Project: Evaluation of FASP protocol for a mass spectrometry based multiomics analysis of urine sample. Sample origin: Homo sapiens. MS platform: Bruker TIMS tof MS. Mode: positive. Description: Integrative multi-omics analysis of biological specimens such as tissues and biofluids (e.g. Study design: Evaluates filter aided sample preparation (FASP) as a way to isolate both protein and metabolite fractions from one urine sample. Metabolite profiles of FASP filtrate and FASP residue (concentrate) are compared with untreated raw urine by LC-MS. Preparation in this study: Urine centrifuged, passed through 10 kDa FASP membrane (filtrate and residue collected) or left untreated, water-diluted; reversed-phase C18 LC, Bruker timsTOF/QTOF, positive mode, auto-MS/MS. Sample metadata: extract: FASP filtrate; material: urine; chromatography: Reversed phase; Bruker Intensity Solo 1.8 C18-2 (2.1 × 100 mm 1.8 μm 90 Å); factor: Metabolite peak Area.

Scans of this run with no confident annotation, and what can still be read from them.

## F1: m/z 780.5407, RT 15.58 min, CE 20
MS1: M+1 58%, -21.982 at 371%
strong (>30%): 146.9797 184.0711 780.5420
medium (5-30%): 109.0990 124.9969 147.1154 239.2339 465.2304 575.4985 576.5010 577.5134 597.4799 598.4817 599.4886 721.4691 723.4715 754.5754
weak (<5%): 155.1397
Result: Best ion formula, uncertain: C42H80NNaO8P+. Likely class: Glycerophospholipids.
Peak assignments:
- m/z 146.9797 C2H5NaO4P+
- m/z 239.2339 C16H31O+
- m/z 721.4691 C39H71NaO8P+
- m/z 780.5420 C42H80NNaO8P+ (precursor)

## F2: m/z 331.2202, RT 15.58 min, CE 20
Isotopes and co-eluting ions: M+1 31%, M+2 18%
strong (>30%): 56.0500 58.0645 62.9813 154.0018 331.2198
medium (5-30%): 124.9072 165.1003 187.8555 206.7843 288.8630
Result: Fragments with one fitting formula: 58.0645 C3H8N+, 56.0500 C3H6N+.

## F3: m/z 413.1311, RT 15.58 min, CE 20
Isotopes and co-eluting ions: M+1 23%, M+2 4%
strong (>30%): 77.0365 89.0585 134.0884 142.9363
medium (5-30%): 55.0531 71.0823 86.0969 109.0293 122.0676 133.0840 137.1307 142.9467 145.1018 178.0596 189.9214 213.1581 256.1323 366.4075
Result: Fragments with one fitting formula: 89.0585 C4H9O2+, 86.0969 C5H12N+, 55.0531 C4H7+. Often a marker: 89.0585 (polyethylene glycol unit); isomers are possible.

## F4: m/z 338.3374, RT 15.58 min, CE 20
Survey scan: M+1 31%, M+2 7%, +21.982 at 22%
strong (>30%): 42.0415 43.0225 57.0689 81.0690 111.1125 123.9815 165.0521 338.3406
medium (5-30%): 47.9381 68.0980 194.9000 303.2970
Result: Best ion formula, uncertain: C22H44NO+. This scan alone may not settle the call. Some main peaks are unassigned, so the spectrum may be mixed.

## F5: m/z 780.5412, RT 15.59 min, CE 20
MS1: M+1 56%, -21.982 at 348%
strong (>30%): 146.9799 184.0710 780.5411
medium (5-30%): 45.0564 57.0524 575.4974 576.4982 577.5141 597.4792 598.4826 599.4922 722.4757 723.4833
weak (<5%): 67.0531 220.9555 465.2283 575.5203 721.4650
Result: Best ion formula, uncertain: C42H80NNaO8P+. Likely class: Glycerophospholipids.
Peak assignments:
- m/z 146.9799 C2H5NaO4P+
- m/z 722.4757 C38H70NNaO8P+
- m/z 723.4833 C39H73NaO8P+
- m/z 780.5411 C42H80NNaO8P+ (precursor)

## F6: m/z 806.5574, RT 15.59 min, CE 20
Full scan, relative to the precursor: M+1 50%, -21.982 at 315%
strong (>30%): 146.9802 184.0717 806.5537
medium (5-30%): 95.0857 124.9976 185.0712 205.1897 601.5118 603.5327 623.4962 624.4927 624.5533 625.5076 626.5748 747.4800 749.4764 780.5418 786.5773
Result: Fragments with one fitting formula: 95.0857 C7H11+.

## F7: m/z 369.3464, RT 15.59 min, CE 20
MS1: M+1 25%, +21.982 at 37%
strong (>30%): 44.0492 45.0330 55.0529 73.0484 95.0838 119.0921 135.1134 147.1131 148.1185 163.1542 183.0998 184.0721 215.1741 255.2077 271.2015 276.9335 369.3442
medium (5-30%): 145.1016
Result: Fragments with one fitting formula: 163.1542 C6H19N4O+, 55.0529 C4H7+, 45.0330 C2H5O+, 44.0492 C2H6N+. Candidate ion formulas, none certain: C22H45N2O2+ (63% of fragment height).

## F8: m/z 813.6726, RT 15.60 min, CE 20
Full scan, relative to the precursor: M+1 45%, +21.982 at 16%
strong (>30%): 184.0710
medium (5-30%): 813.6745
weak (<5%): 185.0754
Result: Likely the lipid SM 42:2;O2 (C47H93N2O6P, [M+H]+). This scan alone may not settle the call.
Peak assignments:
- m/z 184.0710 C5H15NO4P+
- m/z 813.6745 C47H94N2O6P+ (precursor)

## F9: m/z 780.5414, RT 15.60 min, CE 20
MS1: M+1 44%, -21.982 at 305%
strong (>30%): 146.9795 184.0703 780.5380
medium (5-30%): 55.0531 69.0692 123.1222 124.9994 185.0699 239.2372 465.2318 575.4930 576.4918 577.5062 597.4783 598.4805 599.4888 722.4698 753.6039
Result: Fragments with one fitting formula: 69.0692 C5H9+, 55.0531 C4H7+.

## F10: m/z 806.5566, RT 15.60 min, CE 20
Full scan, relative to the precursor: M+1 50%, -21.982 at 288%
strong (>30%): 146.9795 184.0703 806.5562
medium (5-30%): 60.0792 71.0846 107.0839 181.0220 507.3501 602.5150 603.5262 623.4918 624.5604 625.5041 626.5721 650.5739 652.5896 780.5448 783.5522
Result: A weak lead: PC 38:6, C46H80NO8P, [M+H]+. This scan alone may not settle the call.
Peak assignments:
- m/z 60.0792 C3H10N+
- m/z 71.0846 C5H11+
- m/z 107.0839 C8H11+
- m/z 184.0703 C5H15NO4P+
- m/z 602.5150 C38H68NO4+
- m/z 780.5448 C44H79NO8P+
- m/z 806.5562 C46H81NO8P+ (precursor)

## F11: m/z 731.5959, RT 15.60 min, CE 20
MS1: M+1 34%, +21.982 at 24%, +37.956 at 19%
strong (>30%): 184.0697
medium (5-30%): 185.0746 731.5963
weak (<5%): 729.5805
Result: The ion is C41H84N2O6P+.

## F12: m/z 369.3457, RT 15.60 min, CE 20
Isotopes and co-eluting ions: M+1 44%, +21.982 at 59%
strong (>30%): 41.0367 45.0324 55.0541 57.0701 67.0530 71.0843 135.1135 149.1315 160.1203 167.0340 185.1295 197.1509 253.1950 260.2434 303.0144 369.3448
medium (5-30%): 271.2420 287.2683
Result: Candidate ion formulas, none certain: C22H45N2O2+ (78% of fragment height). If right, neutral C22H44N2O2, [M+H]+. Under C22H45N2O2+: main product ions: 287.2683 C16H35N2O2+, 197.1509 C12H21O2+, 149.1315 C11H17+, 135.1135 C5H15N2O2+, 71.0843 C5H11+, 67.0530 C5H7+, 57.0701 C4H9+, 55.0541 C4H7+, 45.0324 C2H5O+, 41.0367 C3H5+.

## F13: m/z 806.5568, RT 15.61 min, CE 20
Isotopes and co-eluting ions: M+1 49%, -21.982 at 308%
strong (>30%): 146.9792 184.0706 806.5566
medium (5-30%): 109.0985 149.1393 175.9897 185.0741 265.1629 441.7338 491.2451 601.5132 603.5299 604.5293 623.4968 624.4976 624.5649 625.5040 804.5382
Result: C46H81NO8P+; most likely C46H80NO8P as [M+H]+. No structure assigned.
Peak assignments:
- m/z 184.0706 C5H15NO4P+
- m/z 604.5293 C38H70NO4+
- m/z 806.5566 C46H81NO8P+ (precursor)

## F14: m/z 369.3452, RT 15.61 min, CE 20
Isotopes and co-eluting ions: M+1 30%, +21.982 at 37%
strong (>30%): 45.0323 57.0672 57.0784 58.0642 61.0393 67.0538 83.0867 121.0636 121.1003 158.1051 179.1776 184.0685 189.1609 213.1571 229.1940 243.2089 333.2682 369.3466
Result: Fragments with one fitting formula: 83.0867 C6H11+, 58.0642 C3H8N+, 45.0323 C2H5O+. Candidate ion formulas, none certain: C22H45N2O2+ (58% of fragment height).

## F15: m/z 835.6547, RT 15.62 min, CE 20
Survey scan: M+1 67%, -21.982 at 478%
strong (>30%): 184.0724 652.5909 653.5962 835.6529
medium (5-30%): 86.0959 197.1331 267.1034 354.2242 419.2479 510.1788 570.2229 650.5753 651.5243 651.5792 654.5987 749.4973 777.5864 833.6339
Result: Best ion formula, uncertain: C47H93N2NaO6P+. This scan alone may not settle the call.
Peak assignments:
- m/z 86.0959 C5H12N+
- m/z 197.1331 C15H17+
- m/z 777.5864 C43H83N2NaO6P+
- m/z 835.6529 C47H93N2NaO6P+ (precursor)

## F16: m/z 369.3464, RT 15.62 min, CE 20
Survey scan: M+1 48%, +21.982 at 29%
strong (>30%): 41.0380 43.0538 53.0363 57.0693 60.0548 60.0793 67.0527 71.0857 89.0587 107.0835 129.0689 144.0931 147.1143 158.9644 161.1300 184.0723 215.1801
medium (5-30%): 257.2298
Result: Fragments with one fitting formula: 89.0587 C4H9O2+, 71.0857 C5H11+, 60.0793 C3H10N+, 57.0693 C4H9+, 43.0538 C3H7+, 41.0380 C3H5+. Often a marker: 89.0587 (polyethylene glycol unit); isomers are possible.

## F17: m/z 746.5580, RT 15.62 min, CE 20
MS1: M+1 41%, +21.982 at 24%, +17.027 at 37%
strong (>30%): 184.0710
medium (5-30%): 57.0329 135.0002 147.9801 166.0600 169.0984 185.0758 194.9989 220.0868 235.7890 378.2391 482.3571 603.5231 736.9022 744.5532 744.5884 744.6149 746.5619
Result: Best ion formula, uncertain: C41H81NO8P+.
Peak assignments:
- m/z 57.0329 C3H5O+
- m/z 147.9801 C3H3NO4P+
- m/z 166.0600 C5H13NO3P+
- m/z 184.0710 C5H15NO4P+
- m/z 482.3571 C24H53NO6P+
- m/z 746.5619 C41H81NO8P+ (precursor)

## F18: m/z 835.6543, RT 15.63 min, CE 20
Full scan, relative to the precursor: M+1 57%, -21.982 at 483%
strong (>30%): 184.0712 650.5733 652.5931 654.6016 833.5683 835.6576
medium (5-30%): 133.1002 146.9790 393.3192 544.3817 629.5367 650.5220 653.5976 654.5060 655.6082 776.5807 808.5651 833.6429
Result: Best ion formula, uncertain: C47H93N2NaO6P+. This scan alone may not settle the call.
Peak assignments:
- m/z 133.1002 C10H13+
- m/z 776.5807 C44H84NNaO6P+
- m/z 835.6576 C47H93N2NaO6P+ (precursor)

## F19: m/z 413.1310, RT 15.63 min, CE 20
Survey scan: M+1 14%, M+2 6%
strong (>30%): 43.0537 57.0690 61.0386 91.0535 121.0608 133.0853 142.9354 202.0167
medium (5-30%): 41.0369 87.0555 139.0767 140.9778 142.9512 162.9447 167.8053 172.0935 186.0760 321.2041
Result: Fragments with one fitting formula: 87.0555 C3H7N2O+, 57.0690 C4H9+, 43.0537 C3H7+, 41.0369 C3H5+.

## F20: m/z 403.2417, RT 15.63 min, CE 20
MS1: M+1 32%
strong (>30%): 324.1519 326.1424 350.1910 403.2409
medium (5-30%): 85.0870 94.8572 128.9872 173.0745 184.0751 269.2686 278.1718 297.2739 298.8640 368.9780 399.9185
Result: Candidate ion formulas, none certain: C19H35N2O7+ (52% of fragment height).

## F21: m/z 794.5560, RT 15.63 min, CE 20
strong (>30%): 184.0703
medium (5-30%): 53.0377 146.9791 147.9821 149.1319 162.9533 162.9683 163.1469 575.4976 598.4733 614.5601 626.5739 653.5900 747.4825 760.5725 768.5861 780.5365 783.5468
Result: Best ion formula, uncertain: C43H82NNaO8P+. This ion alone may not settle the call. The spectrum may be mixed.
Peak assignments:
- m/z 149.1319 C11H17+
- m/z 163.1469 C12H19+

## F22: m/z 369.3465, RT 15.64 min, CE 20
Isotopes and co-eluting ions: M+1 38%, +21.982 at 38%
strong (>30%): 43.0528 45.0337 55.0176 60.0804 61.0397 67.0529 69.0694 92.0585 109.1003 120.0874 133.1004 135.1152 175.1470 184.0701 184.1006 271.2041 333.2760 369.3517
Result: Fragments with one fitting formula: 69.0694 C5H9+, 60.0804 C3H10N+, 55.0176 C3H3O+, 45.0337 C2H5O+, 43.0528 C3H7+.

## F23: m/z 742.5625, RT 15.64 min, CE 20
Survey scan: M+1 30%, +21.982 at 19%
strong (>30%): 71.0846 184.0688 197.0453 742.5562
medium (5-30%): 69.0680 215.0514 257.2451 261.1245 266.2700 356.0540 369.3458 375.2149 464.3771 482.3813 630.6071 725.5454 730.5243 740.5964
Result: Fragments with one fitting formula: 71.0846 C5H11+, 69.0680 C5H9+.

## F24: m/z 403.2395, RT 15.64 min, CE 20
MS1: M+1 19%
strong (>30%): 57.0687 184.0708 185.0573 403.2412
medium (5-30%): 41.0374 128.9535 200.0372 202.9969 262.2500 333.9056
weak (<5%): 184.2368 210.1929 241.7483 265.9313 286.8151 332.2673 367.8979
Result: Fragments with one fitting formula: 57.0687 C4H9+, 41.0374 C3H5+.

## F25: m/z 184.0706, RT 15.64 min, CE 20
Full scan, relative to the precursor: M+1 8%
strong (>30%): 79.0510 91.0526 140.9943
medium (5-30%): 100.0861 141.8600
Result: The ion is C5H15NO4P+. May be an in-source fragment. Some main peaks are unassigned, so the spectrum may be mixed.
